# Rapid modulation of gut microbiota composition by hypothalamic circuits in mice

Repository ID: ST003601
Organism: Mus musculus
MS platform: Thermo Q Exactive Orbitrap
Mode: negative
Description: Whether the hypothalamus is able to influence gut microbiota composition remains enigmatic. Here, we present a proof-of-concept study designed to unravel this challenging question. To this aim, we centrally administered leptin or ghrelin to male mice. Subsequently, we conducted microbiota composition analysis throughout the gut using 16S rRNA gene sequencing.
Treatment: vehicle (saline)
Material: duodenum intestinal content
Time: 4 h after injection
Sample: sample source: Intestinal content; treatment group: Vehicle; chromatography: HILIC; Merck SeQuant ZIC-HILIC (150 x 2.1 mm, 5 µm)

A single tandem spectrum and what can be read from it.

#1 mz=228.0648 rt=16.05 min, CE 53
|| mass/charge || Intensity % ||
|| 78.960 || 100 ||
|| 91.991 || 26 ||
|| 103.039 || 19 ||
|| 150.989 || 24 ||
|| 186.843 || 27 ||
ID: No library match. Ranked ion formulas (unconfirmed): C6H15NO6P- 0.17.
